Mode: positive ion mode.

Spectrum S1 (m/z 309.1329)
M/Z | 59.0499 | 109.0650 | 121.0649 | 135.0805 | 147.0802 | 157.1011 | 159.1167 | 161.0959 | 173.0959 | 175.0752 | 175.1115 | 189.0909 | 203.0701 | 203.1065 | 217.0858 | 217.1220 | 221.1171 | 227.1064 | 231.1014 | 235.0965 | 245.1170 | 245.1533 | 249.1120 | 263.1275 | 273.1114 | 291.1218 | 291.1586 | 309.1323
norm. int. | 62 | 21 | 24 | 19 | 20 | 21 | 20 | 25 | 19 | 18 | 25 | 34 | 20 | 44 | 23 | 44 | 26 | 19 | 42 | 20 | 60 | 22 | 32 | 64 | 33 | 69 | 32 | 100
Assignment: Likely formula C16H20O6 ([M+H]+, ion C16H21O6+). Elutes at 273 s.
Annotated peaks: m/z 59.0499 C3H7O+; m/z 109.0650 C7H9O+; m/z 121.0649 C8H9O+; m/z 135.0805 C9H11O+; m/z 147.0802 C10H11O+; m/z 157.1011 C12H13+; m/z 159.1167 C12H15+; m/z 161.0959 C11H13O+; m/z 173.0959 C12H13O+; m/z 175.0752 C11H11O2+; m/z 175.1115 C12H15O+; m/z 189.0909 C12H13O2+; m/z 203.0701 C12H11O3+; m/z 203.1065 C13H15O2+; m/z 217.0858 C13H13O3+ (loss of C3H8O3); m/z 217.1220 C14H17O2+ (loss of C2H4O4); m/z 221.1171 C13H17O3+ (loss of C3H4O3); m/z 227.1064 C15H15O2+ (loss of CH6O4); m/z 231.1014 C14H15O3+ (loss of C2H6O3); m/z 235.0965 C13H15O4+ (loss of C3H6O2); m/z 245.1170 C15H17O3+ (loss of CH2O2 + H2O); m/z 249.1120 C14H17O4+ (loss of C2H4O2); m/z 263.1275 C15H19O4+ (loss of CH2O2); m/z 309.1323 C16H21O6+ (precursor)

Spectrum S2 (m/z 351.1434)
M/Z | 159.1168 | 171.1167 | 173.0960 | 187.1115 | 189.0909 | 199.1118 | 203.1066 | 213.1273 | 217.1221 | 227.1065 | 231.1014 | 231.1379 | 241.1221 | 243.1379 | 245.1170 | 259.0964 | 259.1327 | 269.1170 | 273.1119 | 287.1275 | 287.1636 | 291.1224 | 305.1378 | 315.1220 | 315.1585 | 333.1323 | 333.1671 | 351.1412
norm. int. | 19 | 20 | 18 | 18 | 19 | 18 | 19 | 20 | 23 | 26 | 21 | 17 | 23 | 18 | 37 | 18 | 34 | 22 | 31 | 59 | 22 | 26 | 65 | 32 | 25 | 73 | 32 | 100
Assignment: Mass differences fit C2H4O2 to 291.1224, CH2O2 + H2O to 287.1275, C6H10O5 to 189.0909. Small ions: 173.0960 C12H13O+, 171.1167 C13H15+, 159.1168 C12H15+. No confident formula. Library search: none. Elutes at 281 s.

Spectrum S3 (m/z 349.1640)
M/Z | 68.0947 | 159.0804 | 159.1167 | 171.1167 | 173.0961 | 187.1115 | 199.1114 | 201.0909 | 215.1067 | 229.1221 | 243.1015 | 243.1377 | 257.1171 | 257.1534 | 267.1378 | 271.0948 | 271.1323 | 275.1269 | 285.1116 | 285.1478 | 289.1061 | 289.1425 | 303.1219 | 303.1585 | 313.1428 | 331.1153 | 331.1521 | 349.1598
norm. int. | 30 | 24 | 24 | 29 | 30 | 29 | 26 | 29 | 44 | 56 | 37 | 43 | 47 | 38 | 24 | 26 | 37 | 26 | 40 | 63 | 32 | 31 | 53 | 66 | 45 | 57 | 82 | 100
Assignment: Mass differences fit CH2O2 to 303.1585, C6H10O5 to 187.1115. Small ions: 173.0961 C12H13O+, 159.0804 C11H11O+. No confident formula. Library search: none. Elutes at 283 s.

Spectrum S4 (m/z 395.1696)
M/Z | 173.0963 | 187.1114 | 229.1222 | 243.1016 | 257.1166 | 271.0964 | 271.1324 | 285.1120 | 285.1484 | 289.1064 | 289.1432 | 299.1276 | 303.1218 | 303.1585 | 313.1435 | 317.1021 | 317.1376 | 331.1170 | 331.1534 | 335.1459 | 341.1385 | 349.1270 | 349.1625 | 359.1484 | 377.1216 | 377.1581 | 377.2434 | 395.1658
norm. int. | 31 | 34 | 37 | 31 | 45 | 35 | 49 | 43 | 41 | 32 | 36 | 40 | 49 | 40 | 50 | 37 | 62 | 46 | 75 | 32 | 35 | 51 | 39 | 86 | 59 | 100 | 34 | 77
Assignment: Likely formula C20H26O8 ([M+H]+, ion C20H27O8+). Elutes at 277 s.

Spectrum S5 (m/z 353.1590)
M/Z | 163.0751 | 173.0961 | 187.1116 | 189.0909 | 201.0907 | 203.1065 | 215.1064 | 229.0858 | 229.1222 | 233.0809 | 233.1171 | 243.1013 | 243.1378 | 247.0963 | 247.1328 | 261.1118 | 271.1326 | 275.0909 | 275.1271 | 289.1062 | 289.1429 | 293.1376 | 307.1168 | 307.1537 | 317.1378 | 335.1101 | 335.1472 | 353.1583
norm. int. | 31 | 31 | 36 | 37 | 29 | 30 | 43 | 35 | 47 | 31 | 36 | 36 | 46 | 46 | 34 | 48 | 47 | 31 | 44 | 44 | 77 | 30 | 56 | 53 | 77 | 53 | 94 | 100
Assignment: Likely formula C18H24O7 ([M+H]+, ion C18H25O7+). Elutes at 265 s.
Annotated peaks: m/z 163.0751 C10H11O2+; m/z 173.0961 C12H13O+; m/z 187.1116 C13H15O+; m/z 189.0909 C12H13O2+; m/z 201.0907 C13H13O2+; m/z 203.1065 C13H15O2+; m/z 215.1064 C14H15O2+; m/z 229.1222 C15H17O2+; m/z 233.0809 C13H13O4+; m/z 233.1171 C14H17O3+; m/z 243.1013 C15H15O3+; m/z 243.1378 C16H19O2+; m/z 247.0963 C14H15O4+; m/z 247.1328 C15H19O3+; m/z 261.1118 C15H17O4+ (loss of C3H8O3); m/z 271.1326 C17H19O3+ (loss of CH6O4); m/z 307.1537 C17H23O5+ (loss of CH2O2); m/z 353.1583 C18H25O7+ (precursor)

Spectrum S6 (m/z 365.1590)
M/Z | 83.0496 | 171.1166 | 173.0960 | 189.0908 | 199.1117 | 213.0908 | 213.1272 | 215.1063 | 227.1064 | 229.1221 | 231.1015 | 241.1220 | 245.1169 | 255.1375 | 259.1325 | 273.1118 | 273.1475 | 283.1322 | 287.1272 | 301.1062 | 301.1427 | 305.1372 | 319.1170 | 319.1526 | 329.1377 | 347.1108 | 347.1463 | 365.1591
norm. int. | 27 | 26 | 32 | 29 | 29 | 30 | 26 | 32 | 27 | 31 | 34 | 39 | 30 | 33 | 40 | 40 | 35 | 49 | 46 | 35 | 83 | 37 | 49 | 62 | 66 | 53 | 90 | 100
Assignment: Likely formula C19H24O7 ([M+H]+, ion C19H25O7+). Elutes at 264 s.
Annotated peaks: m/z 83.0496 C5H7O+; m/z 171.1166 C13H15+; m/z 173.0960 C12H13O+; m/z 189.0908 C12H13O2+; m/z 199.1117 C14H15O+; m/z 213.0908 C14H13O2+; m/z 213.1272 C15H17O+; m/z 215.1063 C14H15O2+; m/z 227.1064 C15H15O2+; m/z 229.1221 C15H17O2+; m/z 231.1015 C14H15O3+; m/z 241.1220 C16H17O2+; m/z 245.1169 C15H17O3+; m/z 259.1325 C16H19O3+; m/z 273.1118 C16H17O4+ (loss of C3H8O3); m/z 365.1591 C19H25O7+ (precursor)

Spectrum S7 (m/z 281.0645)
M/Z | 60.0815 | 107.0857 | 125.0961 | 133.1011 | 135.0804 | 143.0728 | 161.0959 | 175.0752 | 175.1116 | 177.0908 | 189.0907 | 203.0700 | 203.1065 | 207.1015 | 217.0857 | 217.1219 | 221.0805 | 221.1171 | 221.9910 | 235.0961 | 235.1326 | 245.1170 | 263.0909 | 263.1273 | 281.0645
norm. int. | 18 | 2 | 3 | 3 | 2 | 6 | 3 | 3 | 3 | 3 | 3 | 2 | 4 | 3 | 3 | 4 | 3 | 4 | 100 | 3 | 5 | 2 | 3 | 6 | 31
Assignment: Likely formula C13H18BrN2 ([M]+, ion C13H18BrN2+). Elutes at 263 s.
Chance of each structure for C13H18BrN2 [M]+: 2-(5-bromo-1H-indol-3-yl)ethyl-trimethylazanium, C[N+](C)(C)CCc1c[nH]c2ccc(Br)cc12: 16%; C[N+](C)(C)CCc1c[nH]c2cc(Br)ccc12 (in silico): 5%; other: 79%
Annotated peaks: m/z 60.0815 C3H10N+; m/z 221.9910 C10H9BrN+ (loss of C3H9N); m/z 281.0645 C13H18BrN2+ (precursor)

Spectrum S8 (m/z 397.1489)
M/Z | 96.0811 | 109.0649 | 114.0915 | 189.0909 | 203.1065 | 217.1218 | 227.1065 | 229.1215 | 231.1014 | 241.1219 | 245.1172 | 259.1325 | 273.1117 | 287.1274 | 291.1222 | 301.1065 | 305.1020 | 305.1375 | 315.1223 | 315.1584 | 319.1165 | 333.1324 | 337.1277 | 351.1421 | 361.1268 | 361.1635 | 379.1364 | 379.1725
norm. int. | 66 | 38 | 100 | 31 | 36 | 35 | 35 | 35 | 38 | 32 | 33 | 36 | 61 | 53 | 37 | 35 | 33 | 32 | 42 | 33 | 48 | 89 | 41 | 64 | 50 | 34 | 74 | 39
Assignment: Tentative composition C19H25O9+. Elutes at 264 s.

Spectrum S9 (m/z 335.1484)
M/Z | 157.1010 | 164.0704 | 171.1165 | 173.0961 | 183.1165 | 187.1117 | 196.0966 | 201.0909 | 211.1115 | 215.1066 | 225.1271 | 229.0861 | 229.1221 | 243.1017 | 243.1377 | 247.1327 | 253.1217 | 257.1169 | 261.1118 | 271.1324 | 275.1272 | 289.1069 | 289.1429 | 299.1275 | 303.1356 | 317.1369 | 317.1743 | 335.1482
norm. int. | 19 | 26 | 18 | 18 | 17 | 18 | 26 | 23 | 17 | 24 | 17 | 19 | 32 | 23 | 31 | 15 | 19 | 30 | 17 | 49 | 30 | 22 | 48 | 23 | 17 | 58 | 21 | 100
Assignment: Likely formula C18H22O6 ([M+H]+, ion C18H23O6+). Elutes at 281 s.
Annotated peaks: m/z 157.1010 C12H13+; m/z 171.1165 C13H15+; m/z 173.0961 C12H13O+; m/z 183.1165 C14H15+; m/z 187.1117 C13H15O+; m/z 201.0909 C13H13O2+; m/z 211.1115 C15H15O+; m/z 215.1066 C14H15O2+; m/z 225.1271 C16H17O+; m/z 229.0861 C14H13O3+; m/z 229.1221 C15H17O2+; m/z 243.1017 C15H15O3+ (loss of C3H8O3); m/z 243.1377 C16H19O2+ (loss of C2H4O4); m/z 247.1327 C15H19O3+ (loss of C3H4O3); m/z 257.1169 C16H17O3+ (loss of C2H6O3); m/z 261.1118 C15H17O4+ (loss of C3H6O2); m/z 289.1069 C16H17O5+ (loss of C2H6O); m/z 299.1275 C18H19O4+ (loss of 2 H2O); m/z 335.1482 C18H23O6+ (precursor)

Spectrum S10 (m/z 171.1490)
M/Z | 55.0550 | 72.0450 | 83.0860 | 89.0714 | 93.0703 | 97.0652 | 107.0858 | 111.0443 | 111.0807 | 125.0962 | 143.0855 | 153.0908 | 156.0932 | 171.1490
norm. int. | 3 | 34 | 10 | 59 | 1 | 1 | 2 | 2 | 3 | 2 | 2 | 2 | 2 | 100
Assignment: Tentatively 3-Cyclohexyl-1,1-dimethylurea, CN(C)C(=O)NC1CCCCC1 or a related isomer (C9H18N2O, [M+H]+). Elutes at 285 s.
Chance of each structure for C9H18N2O [M+H]+: 3-Cyclohexyl-1,1-dimethylurea, CN(C)C(=O)NC1CCCCC1: 33%; other: 67%
Annotated peaks: m/z 55.0550 C4H7+; m/z 72.0450 C3H6NO+ (loss of C6H13N); m/z 83.0860 C6H11+ (loss of C3H8N2O); m/z 89.0714 C3H9N2O+ (loss of C6H10); m/z 111.0807 C7H11O+ (loss of C2H8N2); m/z 171.1490 C9H19N2O+ (precursor)

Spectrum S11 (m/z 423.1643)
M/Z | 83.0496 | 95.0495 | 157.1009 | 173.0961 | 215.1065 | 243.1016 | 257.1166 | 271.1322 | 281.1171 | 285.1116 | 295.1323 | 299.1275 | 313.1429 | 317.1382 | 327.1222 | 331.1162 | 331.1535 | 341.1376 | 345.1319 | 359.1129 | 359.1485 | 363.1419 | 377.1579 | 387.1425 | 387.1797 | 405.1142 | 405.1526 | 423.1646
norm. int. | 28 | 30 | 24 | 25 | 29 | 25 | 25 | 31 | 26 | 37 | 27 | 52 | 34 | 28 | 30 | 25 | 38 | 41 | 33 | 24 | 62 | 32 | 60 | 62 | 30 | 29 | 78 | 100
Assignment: Likely formula C21H26O9 ([M+H]+, ion C21H27O9+). Elutes at 275 s.

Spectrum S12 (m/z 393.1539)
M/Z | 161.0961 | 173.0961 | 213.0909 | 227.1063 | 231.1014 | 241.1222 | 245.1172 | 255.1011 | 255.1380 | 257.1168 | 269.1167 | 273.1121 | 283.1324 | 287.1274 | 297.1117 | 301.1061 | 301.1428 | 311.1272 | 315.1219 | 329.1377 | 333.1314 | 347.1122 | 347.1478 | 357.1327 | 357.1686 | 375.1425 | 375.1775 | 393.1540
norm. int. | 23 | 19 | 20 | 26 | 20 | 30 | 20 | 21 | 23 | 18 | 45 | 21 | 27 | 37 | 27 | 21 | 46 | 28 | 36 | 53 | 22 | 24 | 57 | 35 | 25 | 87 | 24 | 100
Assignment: Likely formula C20H24O8 ([M+H]+, ion C20H25O8+). Elutes at 269 s.

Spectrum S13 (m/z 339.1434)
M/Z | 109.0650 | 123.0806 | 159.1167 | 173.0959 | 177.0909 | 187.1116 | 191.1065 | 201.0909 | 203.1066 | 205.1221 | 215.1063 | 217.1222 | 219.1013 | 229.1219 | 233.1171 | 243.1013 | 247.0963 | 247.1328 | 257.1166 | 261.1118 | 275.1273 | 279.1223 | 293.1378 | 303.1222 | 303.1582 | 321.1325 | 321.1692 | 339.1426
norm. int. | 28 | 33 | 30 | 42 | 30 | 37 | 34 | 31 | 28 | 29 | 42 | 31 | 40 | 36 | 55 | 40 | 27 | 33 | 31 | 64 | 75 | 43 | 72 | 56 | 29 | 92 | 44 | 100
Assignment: Likely formula C17H22O7 ([M+H]+, ion C17H23O7+). Elutes at 286 s.
Annotated peaks: m/z 109.0650 C7H9O+; m/z 123.0806 C8H11O+; m/z 159.1167 C12H15+; m/z 173.0959 C12H13O+; m/z 177.0909 C11H13O2+; m/z 187.1116 C13H15O+; m/z 191.1065 C12H15O2+; m/z 201.0909 C13H13O2+; m/z 203.1066 C13H15O2+; m/z 205.1221 C13H17O2+; m/z 215.1063 C14H15O2+; m/z 217.1222 C14H17O2+; m/z 219.1013 C13H15O3+; m/z 229.1219 C15H17O2+; m/z 233.1171 C14H17O3+; m/z 243.1013 C15H15O3+ (loss of C2H8O4); m/z 247.0963 C14H15O4+ (loss of C3H8O3); m/z 247.1328 C15H19O3+ (loss of C2H4O4); m/z 261.1118 C15H17O4+ (loss of C2H6O3); m/z 339.1426 C17H23O7+ (precursor)

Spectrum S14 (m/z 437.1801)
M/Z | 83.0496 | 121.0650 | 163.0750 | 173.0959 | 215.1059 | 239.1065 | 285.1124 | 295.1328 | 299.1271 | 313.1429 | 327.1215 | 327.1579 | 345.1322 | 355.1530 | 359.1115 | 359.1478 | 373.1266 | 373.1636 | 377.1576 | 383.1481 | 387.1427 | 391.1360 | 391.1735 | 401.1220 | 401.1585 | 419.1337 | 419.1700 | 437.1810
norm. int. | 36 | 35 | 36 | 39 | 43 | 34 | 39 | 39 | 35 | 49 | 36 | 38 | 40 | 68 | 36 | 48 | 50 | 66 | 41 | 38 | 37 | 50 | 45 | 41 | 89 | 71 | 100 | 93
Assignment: Composition C22H29O9+; not identified further. Elutes at 280 s.

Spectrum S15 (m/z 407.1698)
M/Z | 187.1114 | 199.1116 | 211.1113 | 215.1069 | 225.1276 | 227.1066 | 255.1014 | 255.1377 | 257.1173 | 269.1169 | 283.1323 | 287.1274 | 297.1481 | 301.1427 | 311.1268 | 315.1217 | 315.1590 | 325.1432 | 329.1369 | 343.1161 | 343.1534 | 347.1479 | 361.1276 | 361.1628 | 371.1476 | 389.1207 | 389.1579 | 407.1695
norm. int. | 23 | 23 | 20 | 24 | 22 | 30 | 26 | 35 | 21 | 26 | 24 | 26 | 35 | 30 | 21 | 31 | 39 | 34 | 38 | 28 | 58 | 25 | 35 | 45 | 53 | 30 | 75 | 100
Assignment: Likely formula C21H26O8 ([M+H]+, ion C21H27O8+). Elutes at 281 s.

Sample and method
Source given for the study: environmental samples
MS platform: QExactive+
Preparation in this study: Dried extracts redissolved in 50% aqueous methanol; C18 UHPLC, water/acetonitrile with 0.1% formic acid, 0.4 mL/min gradient; Q Exactive+ positive mode data-dependent MS/MS.
Treatment: DOM plus high algal extract (45 ug)
Material: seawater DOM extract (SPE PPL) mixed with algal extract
Dataset: DOM LCMS Interlab Ring Trial - Lab 9
Accession: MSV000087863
